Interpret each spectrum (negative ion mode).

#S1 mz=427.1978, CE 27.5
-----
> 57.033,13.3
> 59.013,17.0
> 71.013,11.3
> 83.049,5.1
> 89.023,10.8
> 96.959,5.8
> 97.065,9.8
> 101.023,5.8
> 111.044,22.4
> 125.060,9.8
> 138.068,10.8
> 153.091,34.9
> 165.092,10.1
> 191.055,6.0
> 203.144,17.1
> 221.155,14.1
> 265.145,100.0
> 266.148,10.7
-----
C21H31O9-; most likely C21H32O9 as [M-H]-. No structure assigned. Confidence 0.79.
Assigned peaks: m/z 125.060 C7H9O2-; m/z 138.068 C8H10O2-•; m/z 153.091 C9H13O2-; m/z 165.092 C10H13O2-; m/z 191.055 C7H11O6-; m/z 203.144 C14H19O-; m/z 221.155 C14H21O2-; m/z 265.145 C15H21O4-

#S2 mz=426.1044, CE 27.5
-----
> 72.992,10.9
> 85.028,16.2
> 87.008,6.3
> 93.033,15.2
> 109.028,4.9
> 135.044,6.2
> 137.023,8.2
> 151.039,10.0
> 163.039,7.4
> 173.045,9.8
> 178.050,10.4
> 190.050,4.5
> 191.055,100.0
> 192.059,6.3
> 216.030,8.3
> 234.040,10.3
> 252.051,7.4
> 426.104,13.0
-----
No confident match or formula.

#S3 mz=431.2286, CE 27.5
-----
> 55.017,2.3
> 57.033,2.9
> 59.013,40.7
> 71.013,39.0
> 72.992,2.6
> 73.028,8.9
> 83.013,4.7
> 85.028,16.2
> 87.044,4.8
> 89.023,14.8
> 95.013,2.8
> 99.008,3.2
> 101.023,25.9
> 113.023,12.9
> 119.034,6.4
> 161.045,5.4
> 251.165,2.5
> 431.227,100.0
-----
Tentative composition C21H35O9-. The call may need more than this one scan.

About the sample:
Organism listed for the study: Kadsura longipedunculata
Mass spectrometer: Q Exactive
Project: Reference metabolome of Kadsura longipedunculata, several tissues, redundant spectra removed
